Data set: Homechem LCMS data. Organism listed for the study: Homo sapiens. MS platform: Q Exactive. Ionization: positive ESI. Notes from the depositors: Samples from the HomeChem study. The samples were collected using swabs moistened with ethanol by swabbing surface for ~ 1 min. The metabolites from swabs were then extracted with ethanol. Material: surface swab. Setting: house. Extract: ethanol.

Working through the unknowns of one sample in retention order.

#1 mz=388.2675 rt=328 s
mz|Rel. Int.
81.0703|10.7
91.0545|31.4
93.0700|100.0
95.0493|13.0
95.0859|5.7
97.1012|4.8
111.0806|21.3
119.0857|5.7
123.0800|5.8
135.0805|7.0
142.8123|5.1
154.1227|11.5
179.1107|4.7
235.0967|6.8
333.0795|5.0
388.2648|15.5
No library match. Formula candidates: C24H38NOS+ (82% of fragment height); C18H39NNaO6+ (82% of fragment height). Fragments with one fitting formula: 154.1227 C9H16NO+, 119.0857 C9H11+, 111.0806 C7H11O+, 95.0859 C7H11+, 95.0493 C6H7O+, 93.0700 C7H9+, 91.0545 C7H7+, 81.0703 C6H9+. Often a marker: 91.0545 (benzyl or tropylium); isomers are possible.

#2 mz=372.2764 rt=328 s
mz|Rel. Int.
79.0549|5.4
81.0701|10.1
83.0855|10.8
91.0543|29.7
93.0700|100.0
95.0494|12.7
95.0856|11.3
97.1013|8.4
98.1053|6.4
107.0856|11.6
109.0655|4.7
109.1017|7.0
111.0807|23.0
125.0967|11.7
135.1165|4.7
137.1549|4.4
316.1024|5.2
Ion formula probably C20H38NO5+. A better scan would help confirm this.
Fragment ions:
79.0549 C6H7+
81.0701 C6H9+
83.0855 C6H11+
91.0543 C7H7+
93.0700 C7H9+
95.0494 C6H7O+
95.0856 C7H11+
97.1013 C7H13+
107.0856 C8H11+
109.0655 C7H9O+
109.1017 C8H13+
111.0807 C7H11O+
125.0967 C8H13O+
135.1165 C10H15+

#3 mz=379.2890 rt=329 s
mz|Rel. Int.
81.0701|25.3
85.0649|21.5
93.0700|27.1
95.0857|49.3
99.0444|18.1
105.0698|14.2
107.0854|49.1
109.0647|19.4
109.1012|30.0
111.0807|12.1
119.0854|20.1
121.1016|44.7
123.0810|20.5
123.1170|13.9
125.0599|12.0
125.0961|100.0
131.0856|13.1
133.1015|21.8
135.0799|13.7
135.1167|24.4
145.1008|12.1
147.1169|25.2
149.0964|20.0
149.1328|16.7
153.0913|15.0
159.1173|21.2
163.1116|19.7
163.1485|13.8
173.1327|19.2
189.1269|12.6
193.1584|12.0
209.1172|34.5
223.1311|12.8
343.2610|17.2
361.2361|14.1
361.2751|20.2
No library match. Formula candidates: C20H43O4S+ (90% of fragment height). If right, neutral C20H42O4S, [M+H]+. Under C20H43O4S+: fragment formulas: 193.1584 C13H21O+, 173.1327 C13H17+, 163.1485 C12H19+, 163.1116 C11H15O+, 159.1173 C12H15+, 153.0913 C9H13O2+, 149.1328 C11H17+, 149.0964 C10H13O+, 147.1169 C11H15+, 145.1008 C11H13+, 135.1167 C10H15+, 133.1015 C10H13+, 131.0856 C10H11+, 125.0961 C8H13O+, 125.0599 C7H9O2+, 123.1170 C9H15+, 119.0854 C9H11+, 111.0807 C7H11O+, 109.1012 C8H13+, 109.0647 C7H9O+, 107.0854 C8H11+, 105.0698 C8H9+, 99.0444 C5H7O2+, 95.0857 C7H11+, 93.0700 C7H9+, 85.0649 C5H9O+, 81.0701 C6H9+.

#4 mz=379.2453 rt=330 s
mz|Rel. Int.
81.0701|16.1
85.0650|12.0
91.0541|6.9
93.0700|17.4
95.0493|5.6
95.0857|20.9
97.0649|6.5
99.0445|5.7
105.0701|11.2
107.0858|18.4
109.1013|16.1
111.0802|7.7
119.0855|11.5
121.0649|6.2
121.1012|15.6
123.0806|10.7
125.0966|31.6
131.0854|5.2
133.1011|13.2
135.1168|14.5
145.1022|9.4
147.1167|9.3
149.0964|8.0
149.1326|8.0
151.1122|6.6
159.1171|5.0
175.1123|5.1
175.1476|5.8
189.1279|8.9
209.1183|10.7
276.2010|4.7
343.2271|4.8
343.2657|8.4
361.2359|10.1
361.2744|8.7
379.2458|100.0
Ion formula probably C20H36NaO5+. Another ion of the same compound would help confirm this.
Fragment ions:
81.0701 C6H9+
85.0650 C5H9O+
91.0541 C7H7+
93.0700 C7H9+
95.0493 C6H7O+
95.0857 C7H11+
97.0649 C6H9O+
99.0445 C5H7O2+
105.0701 C8H9+
107.0858 C8H11+
109.1013 C8H13+
111.0802 C7H11O+
119.0855 C9H11+
121.0649 C8H9O+
125.0966 C8H13O+
131.0854 C10H11+
133.1011 C10H13+
135.1168 C10H15+
145.1022 C11H13+
147.1167 C11H15+
149.0964 C10H13O+
149.1326 C11H17+
151.1122 C10H15O+
159.1171 C12H15+
175.1123 C12H15O+
175.1476 C13H19+
189.1279 C13H17O+ (loss of C7H19NaO4)
209.1183 C12H17O3+ (loss of C8H19NaO2)
361.2359 C20H34NaO4+ (loss of H2O)
379.2458 C20H36NaO5+ (precursor)

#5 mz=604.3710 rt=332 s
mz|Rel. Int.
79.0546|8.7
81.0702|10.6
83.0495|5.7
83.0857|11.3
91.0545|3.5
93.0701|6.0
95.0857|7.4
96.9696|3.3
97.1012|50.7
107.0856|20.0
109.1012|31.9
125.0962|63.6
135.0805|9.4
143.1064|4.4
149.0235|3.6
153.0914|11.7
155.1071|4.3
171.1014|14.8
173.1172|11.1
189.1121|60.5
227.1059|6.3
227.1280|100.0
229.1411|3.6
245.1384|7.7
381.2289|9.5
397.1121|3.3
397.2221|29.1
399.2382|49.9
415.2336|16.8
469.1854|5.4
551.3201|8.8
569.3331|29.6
Ion formula probably C30H54NO11+.
Fragment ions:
79.0546 C6H7+
81.0702 C6H9+
83.0495 C5H7O+
83.0857 C6H11+
93.0701 C7H9+
95.0857 C7H11+
97.1012 C7H13+
107.0856 C8H11+
109.1012 C8H13+
125.0962 C8H13O+
143.1064 C8H15O2+
153.0914 C9H13O2+
155.1071 C9H15O2+
171.1014 C9H15O3+
173.1172 C9H17O3+
189.1121 C9H17O4+
227.1280 C12H19O4+
245.1384 C12H21O5+
381.2289 C21H33O6+
397.2221 C21H33O7+
399.2382 C21H35O7+
415.2336 C21H35O8+ (loss of C9H19NO3)
551.3201 C30H47O9+ (loss of 2 H2O + NH3)
569.3331 C30H49O10+ (loss of H2O + NH3)

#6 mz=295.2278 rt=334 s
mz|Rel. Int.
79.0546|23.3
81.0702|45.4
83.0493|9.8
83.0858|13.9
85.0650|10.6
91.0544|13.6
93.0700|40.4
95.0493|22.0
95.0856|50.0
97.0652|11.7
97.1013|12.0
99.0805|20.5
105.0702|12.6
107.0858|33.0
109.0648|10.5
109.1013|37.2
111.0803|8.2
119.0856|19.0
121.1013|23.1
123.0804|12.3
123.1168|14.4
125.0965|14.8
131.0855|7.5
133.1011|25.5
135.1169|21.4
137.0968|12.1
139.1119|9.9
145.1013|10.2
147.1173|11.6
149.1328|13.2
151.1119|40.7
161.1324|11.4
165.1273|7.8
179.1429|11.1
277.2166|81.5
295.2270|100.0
C18H31O3+; most likely C18H30O3 as [M+H]+. No structure assigned.
Fragment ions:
79.0546 C6H7+
81.0702 C6H9+
83.0493 C5H7O+
83.0858 C6H11+
85.0650 C5H9O+
91.0544 C7H7+
93.0700 C7H9+
95.0493 C6H7O+
95.0856 C7H11+
97.0652 C6H9O+ (loss of C12H22O2)
97.1013 C7H13+ (loss of C11H18O3)
99.0805 C6H11O+ (loss of C12H20O2)
105.0702 C8H9+ (loss of C10H22O3)
107.0858 C8H11+ (loss of C10H20O3)
109.0648 C7H9O+ (loss of C11H22O2)
109.1013 C8H13+ (loss of C10H18O3)
111.0803 C7H11O+ (loss of C11H20O2)
119.0856 C9H11+ (loss of C9H20O3)
123.1168 C9H15+ (loss of C9H16O3)
125.0965 C8H13O+ (loss of C10H18O2)
131.0855 C10H11+ (loss of C8H20O3)
133.1011 C10H13+ (loss of C8H18O3)
135.1169 C10H15+ (loss of C8H16O3)
137.0968 C9H13O+ (loss of C9H18O2)
139.1119 C9H15O+ (loss of C9H16O2)
145.1013 C11H13+ (loss of C7H18O3)
147.1173 C11H15+ (loss of C7H16O3)
149.1328 C11H17+ (loss of C7H14O3)
151.1119 C10H15O+ (loss of C8H16O2)
161.1324 C12H17+ (loss of C6H14O3)
165.1273 C11H17O+ (loss of C7H14O2)
179.1429 C12H19O+ (loss of C6H12O2)
277.2166 C18H29O2+ (loss of H2O)
295.2270 C18H31O3+ (precursor)

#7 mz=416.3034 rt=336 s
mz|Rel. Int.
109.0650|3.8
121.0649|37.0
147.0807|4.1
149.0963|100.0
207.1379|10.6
Ion formula probably C22H42NO6+.
Fragment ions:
121.0649 C8H9O+
147.0807 C10H11O+
149.0963 C10H13O+
207.1379 C13H19O2+

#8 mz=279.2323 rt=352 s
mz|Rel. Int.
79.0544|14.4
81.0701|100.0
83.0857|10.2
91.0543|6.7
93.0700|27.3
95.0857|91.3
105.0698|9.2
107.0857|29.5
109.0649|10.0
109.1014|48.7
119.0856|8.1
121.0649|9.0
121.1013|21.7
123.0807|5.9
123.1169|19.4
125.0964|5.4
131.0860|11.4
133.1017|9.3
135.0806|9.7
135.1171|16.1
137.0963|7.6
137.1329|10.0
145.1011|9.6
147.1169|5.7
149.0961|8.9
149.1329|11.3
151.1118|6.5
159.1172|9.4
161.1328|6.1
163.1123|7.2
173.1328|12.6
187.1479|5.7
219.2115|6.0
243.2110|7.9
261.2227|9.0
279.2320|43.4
Likely the lipid FA 18:3 (C18H30O2, [M+H]+).
Fragment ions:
79.0544 C6H7+
81.0701 C6H9+ (loss of C12H22O2)
83.0857 C6H11+ (loss of C12H20O2)
91.0543 C7H7+ (loss of C11H24O2)
93.0700 C7H9+ (loss of C11H22O2)
95.0857 C7H11+ (loss of C11H20O2)
105.0698 C8H9+ (loss of C10H22O2)
107.0857 C8H11+ (loss of C10H20O2)
109.0649 C7H9O+ (loss of C11H22O)
109.1014 C8H13+ (loss of C10H18O2)
119.0856 C9H11+ (loss of C9H20O2)
121.0649 C8H9O+ (loss of C10H22O)
123.1169 C9H15+ (loss of C9H16O2)
125.0964 C8H13O+ (loss of C10H18O)
131.0860 C10H11+ (loss of C8H20O2)
133.1017 C10H13+ (loss of C8H18O2)
135.1171 C10H15+ (loss of C8H16O2)
137.0963 C9H13O+ (loss of C9H18O)
137.1329 C10H17+ (loss of C8H14O2)
145.1011 C11H13+ (loss of C7H18O2)
147.1169 C11H15+ (loss of C7H16O2)
149.0961 C10H13O+ (loss of C8H18O)
149.1329 C11H17+ (loss of C7H14O2)
151.1118 C10H15O+ (loss of C8H16O)
161.1328 C12H17+ (loss of C6H14O2)
163.1123 C11H15O+ (loss of C7H16O)
219.2115 C16H27+ (loss of C2H4O2)
243.2110 C18H27+ (loss of 2 H2O)
261.2227 C18H29O+ (loss of H2O)
279.2320 C18H31O2+ (precursor)

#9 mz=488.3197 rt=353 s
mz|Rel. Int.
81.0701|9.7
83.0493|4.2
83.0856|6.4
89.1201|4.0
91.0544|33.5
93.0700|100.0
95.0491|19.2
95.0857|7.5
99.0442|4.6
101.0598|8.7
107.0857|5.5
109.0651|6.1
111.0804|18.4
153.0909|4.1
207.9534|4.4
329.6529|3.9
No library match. Formula candidates: C29H46NO3S+ (88% of fragment height); C23H47NNaO8+ (88% of fragment height). Fragments with one fitting formula: 111.0804 C7H11O+, 109.0651 C7H9O+, 107.0857 C8H11+, 101.0598 C5H9O2+, 95.0857 C7H11+, 95.0491 C6H7O+, 93.0700 C7H9+, 91.0544 C7H7+, 83.0856 C6H11+, 81.0701 C6H9+. Often a marker: 91.0544 (benzyl or tropylium); isomers are possible.

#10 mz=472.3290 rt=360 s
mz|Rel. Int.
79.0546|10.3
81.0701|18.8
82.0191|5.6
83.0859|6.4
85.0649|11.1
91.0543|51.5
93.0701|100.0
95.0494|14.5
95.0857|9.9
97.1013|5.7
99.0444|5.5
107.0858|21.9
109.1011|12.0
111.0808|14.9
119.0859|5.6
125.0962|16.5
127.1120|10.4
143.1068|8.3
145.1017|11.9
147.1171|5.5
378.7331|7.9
Ion formula probably C25H46NO7+.
Fragment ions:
79.0546 C6H7+
81.0701 C6H9+
83.0859 C6H11+
85.0649 C5H9O+
91.0543 C7H7+
93.0701 C7H9+
95.0494 C6H7O+
95.0857 C7H11+
97.1013 C7H13+
99.0444 C5H7O2+
107.0858 C8H11+
109.1011 C8H13+
111.0808 C7H11O+
119.0859 C9H11+
125.0962 C8H13O+
127.1120 C8H15O+
143.1068 C8H15O2+
145.1017 C11H13+
147.1171 C11H15+

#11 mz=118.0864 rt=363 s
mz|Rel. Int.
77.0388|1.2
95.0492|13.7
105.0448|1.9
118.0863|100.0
Ion formula probably C5H12NO2+.

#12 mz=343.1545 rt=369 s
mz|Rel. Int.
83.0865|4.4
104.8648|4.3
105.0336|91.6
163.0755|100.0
[M+H]+ of C20H22O5; best candidate, uncertain: Di(propylene glycol) dibenzoate, CC(COCC(C)OC(=O)c1ccccc1)OC(=O)c1ccccc1.
Ranked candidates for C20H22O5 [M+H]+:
Di(propylene glycol) dibenzoate, CC(COCC(C)OC(=O)c1ccccc1)OC(=O)c1ccccc1 0.55
3-(3-benzoyloxypropoxy)propyl benzoate, O=C(OCCCOCCCOC(=O)c1ccccc1)c1ccccc1 0.21
2-(2-benzoyloxypropoxy)propyl benzoate, CC(COC(=O)c1ccccc1)OCC(C)OC(=O)c1ccccc1 0.12
3-(2-benzoyloxypropoxy)propyl benzoate, CC(COCCCOC(=O)c1ccccc1)OC(=O)c1ccccc1 0.07
none of these 0.05
Fragment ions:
83.0865 C6H11+
105.0336 C7H5O+
163.0755 C10H11O2+ (loss of C10H12O3)

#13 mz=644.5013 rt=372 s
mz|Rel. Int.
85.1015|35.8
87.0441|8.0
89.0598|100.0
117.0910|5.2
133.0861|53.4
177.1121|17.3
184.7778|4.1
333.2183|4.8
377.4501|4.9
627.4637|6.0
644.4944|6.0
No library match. Formula: undetermined. Fragments with one fitting formula: 133.0861 C6H13O3+, 117.0910 C6H13O2+, 89.0598 C4H9O2+, 87.0441 C4H7O2+, 85.1015 C6H13+. Often a marker: 133.0861 (polyethylene glycol unit), 89.0598 (polyethylene glycol unit); isomers are possible.

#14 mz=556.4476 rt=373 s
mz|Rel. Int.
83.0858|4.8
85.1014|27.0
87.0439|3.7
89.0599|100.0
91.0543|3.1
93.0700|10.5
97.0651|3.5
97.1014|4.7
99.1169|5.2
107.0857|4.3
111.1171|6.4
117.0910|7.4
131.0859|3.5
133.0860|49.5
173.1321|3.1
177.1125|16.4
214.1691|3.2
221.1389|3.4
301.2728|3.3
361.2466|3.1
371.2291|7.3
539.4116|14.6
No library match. Formula: undetermined. Fragments with one fitting formula: 133.0860 C6H13O3+, 117.0910 C6H13O2+, 111.1171 C8H15+, 99.1169 C7H15+, 93.0700 C7H9+, 89.0599 C4H9O2+, 85.1014 C6H13+. Often a marker: 133.0860 (polyethylene glycol unit), 89.0599 (polyethylene glycol unit); isomers are possible.

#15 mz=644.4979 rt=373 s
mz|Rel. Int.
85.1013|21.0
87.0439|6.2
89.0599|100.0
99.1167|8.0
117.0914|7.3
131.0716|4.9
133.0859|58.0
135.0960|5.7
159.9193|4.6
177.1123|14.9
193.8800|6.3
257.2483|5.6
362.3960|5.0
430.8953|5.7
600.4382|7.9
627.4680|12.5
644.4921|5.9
[M+NH4]+ of C32H66O11; a weak lead is CCCCCCCCCCCCOCCOCCOCCOCCOCCOCCOCCOCCOCCOCCO or something close to it.
Ranked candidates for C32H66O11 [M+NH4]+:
CCCCCCCCCCCCOCCOCCOCCOCCOCCOCCOCCOCCOCCOCCO 0.60
none of these 0.40
Fragment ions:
85.1013 C6H13+
87.0439 C4H7O2+
89.0599 C4H9O2+
99.1167 C7H15+
117.0914 C6H13O2+
133.0859 C6H13O3+
177.1123 C8H17O4+
257.2483 C16H33O2+
627.4680 C32H67O11+ (loss of NH3)
644.4921 C32H70NO11+ (precursor)

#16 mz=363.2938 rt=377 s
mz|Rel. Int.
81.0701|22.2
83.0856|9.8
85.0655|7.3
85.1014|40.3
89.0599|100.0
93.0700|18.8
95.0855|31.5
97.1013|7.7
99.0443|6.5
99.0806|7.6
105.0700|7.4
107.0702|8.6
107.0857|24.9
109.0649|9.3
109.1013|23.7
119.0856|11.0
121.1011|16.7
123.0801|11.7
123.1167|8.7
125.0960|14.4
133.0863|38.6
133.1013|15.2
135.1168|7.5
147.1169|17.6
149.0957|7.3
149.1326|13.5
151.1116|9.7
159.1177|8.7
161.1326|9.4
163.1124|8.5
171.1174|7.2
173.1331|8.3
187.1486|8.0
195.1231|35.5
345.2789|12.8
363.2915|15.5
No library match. Formula: undetermined. Fragments with one fitting formula: 163.1124 C11H15O+, 161.1326 C12H17+, 159.1177 C12H15+, 151.1116 C10H15O+, 149.1326 C11H17+, 147.1169 C11H15+, 135.1168 C10H15+, 133.1013 C10H13+, 133.0863 C6H13O3+, 125.0960 C8H13O+, 123.1167 C9H15+, 119.0856 C9H11+, 109.1013 C8H13+, 109.0649 C7H9O+, 107.0857 C8H11+, 107.0702 C4H11O3+, 105.0700 C8H9+, 99.0806 C6H11O+, 99.0443 C5H7O2+, 97.1013 C7H13+, 95.0855 C7H11+, 93.0700 C7H9+, 89.0599 C4H9O2+, 85.1014 C6H13+, 85.0655 C5H9O+, 83.0856 C6H11+, 81.0701 C6H9+. Often a marker: 133.0863 (polyethylene glycol unit), 89.0599 (polyethylene glycol unit); isomers are possible.
